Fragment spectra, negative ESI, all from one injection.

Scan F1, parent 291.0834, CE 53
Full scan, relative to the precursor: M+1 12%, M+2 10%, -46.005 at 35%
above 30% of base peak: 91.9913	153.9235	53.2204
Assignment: Ion formula probably C10H15N2O8-. This scan alone may not settle the call. Some main peaks are unassigned, so the spectrum may be mixed. Retention time: 290 s.

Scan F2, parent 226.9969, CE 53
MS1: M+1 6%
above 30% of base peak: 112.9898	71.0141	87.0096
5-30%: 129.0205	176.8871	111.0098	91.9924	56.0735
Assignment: Losses from the precursor: H3PO4 to 129.0205. Small ions: 71.0141 C3H3O2-. No formula scored well. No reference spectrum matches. Retention time: 299 s.

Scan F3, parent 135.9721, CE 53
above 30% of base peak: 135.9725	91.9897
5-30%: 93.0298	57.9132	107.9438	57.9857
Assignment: Likely inorganic or metal-containing ion. This scan alone may not settle the call. Retention time: 299 s.

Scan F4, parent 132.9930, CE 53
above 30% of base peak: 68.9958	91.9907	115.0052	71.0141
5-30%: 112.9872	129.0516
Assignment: Small ions: 71.0141 C3H3O2-. No formula scored well. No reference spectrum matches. The spectrum may be mixed. Retention time: 293 s.

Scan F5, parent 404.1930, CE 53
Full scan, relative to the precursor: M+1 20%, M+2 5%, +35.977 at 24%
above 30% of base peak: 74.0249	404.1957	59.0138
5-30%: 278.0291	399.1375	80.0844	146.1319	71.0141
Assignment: Formula candidates: C18H30NO9-, score 0.81. Top candidate: [M-H]- of C18H31NO9. Under C18H30NO9-: assigned ions: 74.0249 C2H4NO2-, 71.0141 C3H3O2-, 59.0138 C2H3O2-. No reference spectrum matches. Retention time: 293 s.

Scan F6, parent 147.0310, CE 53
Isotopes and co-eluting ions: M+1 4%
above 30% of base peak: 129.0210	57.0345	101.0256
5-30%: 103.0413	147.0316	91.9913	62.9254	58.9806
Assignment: Losses from the precursor: H2O to 129.0210, CO2 to 103.0413, CH2O2 to 101.0256. Small ions: 57.0345 C3H5O-. No formula scored well. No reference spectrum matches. Retention time: 296 s.

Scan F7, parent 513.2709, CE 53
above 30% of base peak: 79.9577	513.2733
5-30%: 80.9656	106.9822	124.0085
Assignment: Likely formula C26H43NO7S ([M-H]-, ion C26H42NO7S-). The selected precursor is its M+1 isotope peak. Retention time: 297 s.

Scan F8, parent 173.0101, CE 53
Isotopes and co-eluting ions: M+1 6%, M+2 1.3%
above 30% of base peak: 71.0140 [C3H3O2-]	124.9895	143.0000	96.9942 [C4HO3-]
5-30%: 99.0100	173.0102 [C6H5O6- (precursor)]	55.0188 [C3H3O-]	68.9983 [C3HO2-]	85.0302 [C4H5O2-]	91.9897
Assignment: [M-H]- of C6H6O6; a weak lead is Dehydroascorbic acid, O=C1OC(C(O)CO)C(=O)C1=O or something close to it. Retention time: 292 s.
Candidates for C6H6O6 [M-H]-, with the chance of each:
Dehydroascorbic acid, O=C1OC(C(O)CO)C(=O)C1=O (0.23)
not listed (0.77)

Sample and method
Sample origin: Mus musculus
MS platform: Thermo Q Exactive Orbitrap
Run details: material: duodenum intestinal content; treatment: vehicle (saline); time: 4 h after injection; treatment group: Vehicle; chromatography: HILIC; Merck SeQuant ZIC-HILIC (150 x 2.1 mm, 5 µm); sample source: Intestinal content
Title: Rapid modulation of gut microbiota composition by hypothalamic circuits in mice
